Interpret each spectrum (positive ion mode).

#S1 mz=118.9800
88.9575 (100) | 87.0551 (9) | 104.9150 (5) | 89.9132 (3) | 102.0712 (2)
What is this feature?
Likely inorganic or metal-containing ion. RT = 647 s

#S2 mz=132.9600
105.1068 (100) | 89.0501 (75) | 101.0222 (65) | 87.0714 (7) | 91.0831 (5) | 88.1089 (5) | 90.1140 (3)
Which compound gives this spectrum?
Likely inorganic or metal-containing ion. This scan alone may not settle the call. RT = 648 s

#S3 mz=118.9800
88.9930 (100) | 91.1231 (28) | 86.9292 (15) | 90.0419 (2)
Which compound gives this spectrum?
Likely inorganic or metal-containing ion. This scan alone may not settle the call. RT = 648 s

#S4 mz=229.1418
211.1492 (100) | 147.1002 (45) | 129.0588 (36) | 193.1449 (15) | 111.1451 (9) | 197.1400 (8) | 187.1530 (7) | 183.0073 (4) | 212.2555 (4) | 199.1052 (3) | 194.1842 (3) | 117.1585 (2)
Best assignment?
Tentative composition C12H21O4+. This scan alone may not settle the call. Some main peaks are unassigned, so the spectrum may be mixed. RT = 648 s

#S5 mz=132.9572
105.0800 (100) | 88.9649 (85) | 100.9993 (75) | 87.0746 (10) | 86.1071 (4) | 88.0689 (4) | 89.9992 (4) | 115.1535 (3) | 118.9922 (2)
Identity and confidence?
Likely inorganic or metal-containing ion. This scan alone may not settle the call. RT = 648 s

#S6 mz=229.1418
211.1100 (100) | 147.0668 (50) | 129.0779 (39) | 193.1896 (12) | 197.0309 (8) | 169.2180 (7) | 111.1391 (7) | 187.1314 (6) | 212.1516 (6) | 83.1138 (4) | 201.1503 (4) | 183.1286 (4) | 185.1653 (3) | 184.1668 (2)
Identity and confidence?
Tentative composition C12H21O4+. This scan alone may not settle the call. Some main peaks are unassigned, so the spectrum may be mixed. RT = 649 s

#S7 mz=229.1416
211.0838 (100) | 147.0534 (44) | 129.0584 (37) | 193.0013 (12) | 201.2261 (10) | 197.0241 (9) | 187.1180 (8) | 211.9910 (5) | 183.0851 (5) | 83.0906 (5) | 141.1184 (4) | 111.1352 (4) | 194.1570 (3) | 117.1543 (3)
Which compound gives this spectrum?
Tentative composition C12H21O4+. This scan alone may not settle the call. Some main peaks are unassigned, so the spectrum may be mixed. RT = 649 s

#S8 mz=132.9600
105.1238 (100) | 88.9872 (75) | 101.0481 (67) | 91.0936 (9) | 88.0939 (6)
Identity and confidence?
Likely inorganic or metal-containing ion. This scan alone may not settle the call. RT = 650 s

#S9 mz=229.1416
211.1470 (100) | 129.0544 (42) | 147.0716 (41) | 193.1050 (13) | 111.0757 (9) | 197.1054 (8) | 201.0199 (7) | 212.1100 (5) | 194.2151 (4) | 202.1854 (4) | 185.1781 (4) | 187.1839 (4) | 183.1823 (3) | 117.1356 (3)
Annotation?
Tentative composition C12H21O4+. This scan alone may not settle the call. Some main peaks are unassigned, so the spectrum may be mixed. RT = 650 s

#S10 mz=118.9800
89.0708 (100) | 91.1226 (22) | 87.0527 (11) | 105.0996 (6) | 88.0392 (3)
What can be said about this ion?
Likely inorganic or metal-containing ion. This scan alone may not settle the call. RT = 651 s

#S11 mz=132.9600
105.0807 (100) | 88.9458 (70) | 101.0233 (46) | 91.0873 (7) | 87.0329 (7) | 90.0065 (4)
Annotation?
Likely inorganic or metal-containing ion. This scan alone may not settle the call. RT = 652 s

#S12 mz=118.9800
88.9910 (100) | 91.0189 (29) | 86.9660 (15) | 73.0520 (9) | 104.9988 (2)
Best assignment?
Likely inorganic or metal-containing ion. This scan alone may not settle the call. RT = 652 s

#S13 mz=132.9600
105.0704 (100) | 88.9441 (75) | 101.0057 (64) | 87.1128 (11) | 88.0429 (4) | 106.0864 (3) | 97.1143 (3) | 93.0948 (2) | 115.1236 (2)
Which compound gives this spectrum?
Likely inorganic or metal-containing ion. This scan alone may not settle the call. RT = 652 s

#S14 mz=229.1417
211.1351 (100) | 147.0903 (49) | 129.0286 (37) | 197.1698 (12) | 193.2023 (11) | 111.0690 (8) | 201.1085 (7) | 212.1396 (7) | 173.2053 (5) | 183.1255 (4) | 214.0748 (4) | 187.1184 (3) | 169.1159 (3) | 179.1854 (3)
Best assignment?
The ion is C12H21O4+. This scan alone may not settle the call. Some main peaks are unassigned, so the spectrum may be mixed. RT = 653 s

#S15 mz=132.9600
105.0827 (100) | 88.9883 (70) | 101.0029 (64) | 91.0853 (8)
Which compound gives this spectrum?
Likely inorganic or metal-containing ion. This scan alone may not settle the call. RT = 653 s

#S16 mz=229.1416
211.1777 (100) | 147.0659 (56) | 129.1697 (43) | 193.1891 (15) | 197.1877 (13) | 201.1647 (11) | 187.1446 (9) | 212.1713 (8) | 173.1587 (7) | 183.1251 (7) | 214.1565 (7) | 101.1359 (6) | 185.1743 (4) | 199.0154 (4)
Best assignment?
Tentative composition C12H21O4+. This scan alone may not settle the call. Some main peaks are unassigned, so the spectrum may be mixed. RT = 654 s

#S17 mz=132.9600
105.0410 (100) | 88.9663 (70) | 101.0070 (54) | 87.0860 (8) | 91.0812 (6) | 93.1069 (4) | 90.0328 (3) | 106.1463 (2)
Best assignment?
Likely inorganic or metal-containing ion. This scan alone may not settle the call. RT = 654 s

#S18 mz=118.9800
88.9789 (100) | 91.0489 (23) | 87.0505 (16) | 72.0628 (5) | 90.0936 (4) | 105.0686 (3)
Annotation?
Likely inorganic or metal-containing ion. This scan alone may not settle the call. RT = 655 s

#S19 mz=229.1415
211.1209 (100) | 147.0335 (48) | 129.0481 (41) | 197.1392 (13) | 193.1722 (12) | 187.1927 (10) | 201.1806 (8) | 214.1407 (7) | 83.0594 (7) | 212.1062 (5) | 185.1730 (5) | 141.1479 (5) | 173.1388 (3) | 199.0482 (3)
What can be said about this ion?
Tentative composition C12H21O4+. This scan alone may not settle the call. Some main peaks are unassigned, so the spectrum may be mixed. RT = 655 s

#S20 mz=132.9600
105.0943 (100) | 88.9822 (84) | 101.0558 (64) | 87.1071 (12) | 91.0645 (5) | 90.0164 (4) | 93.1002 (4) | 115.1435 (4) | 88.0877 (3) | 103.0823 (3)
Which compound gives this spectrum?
Likely inorganic or metal-containing ion. This scan alone may not settle the call. RT = 655 s

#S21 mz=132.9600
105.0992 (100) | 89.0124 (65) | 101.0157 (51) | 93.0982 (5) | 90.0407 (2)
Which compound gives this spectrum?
Likely inorganic or metal-containing ion. This scan alone may not settle the call. RT = 656 s

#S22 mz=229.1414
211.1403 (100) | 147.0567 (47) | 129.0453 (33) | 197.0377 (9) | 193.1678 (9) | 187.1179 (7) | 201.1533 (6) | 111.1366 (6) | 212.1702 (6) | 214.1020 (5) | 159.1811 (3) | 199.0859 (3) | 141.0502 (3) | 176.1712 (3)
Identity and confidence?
Tentative composition C12H21O4+. This scan alone may not settle the call. Some main peaks are unassigned, so the spectrum may be mixed. RT = 656 s

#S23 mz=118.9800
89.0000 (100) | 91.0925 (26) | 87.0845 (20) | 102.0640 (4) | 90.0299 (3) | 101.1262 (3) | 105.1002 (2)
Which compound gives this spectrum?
Likely inorganic or metal-containing ion. This scan alone may not settle the call. RT = 656 s

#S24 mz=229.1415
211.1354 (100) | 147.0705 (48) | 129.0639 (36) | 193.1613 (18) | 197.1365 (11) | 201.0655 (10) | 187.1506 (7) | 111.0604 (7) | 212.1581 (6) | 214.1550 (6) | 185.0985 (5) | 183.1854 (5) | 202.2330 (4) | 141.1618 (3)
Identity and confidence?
Tentative composition C12H21O4+. Some main peaks are unassigned, so the spectrum may be mixed. RT = 657 s

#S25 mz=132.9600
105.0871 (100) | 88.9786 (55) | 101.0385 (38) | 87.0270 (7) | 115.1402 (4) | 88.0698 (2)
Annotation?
Likely inorganic or metal-containing ion. This scan alone may not settle the call. RT = 657 s

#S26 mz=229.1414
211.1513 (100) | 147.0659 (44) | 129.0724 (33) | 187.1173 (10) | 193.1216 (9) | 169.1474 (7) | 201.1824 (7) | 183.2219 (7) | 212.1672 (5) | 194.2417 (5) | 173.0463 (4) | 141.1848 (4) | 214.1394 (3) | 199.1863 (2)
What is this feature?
Tentative composition C12H21O4+. This scan alone may not settle the call. Some main peaks are unassigned, so the spectrum may be mixed. RT = 658 s

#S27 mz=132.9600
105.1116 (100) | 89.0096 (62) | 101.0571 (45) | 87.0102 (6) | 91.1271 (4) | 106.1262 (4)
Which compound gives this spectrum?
Likely inorganic or metal-containing ion. This scan alone may not settle the call. RT = 658 s

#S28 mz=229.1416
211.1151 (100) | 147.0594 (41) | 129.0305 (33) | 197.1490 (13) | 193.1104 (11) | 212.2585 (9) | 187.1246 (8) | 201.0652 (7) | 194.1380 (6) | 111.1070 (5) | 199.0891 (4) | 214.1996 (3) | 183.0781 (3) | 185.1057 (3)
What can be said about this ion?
The ion is C12H21O4+. This scan alone may not settle the call. Some main peaks are unassigned, so the spectrum may be mixed. RT = 659 s

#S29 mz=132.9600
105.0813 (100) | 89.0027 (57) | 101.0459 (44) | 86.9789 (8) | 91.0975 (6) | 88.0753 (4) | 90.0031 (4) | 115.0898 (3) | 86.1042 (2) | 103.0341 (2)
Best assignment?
Likely inorganic or metal-containing ion. This scan alone may not settle the call. RT = 659 s

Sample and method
Organism: Homo sapiens
MS platform: LTQ Orbitrap Velos (Thermo Scientific)
Material: maternal plasma
Data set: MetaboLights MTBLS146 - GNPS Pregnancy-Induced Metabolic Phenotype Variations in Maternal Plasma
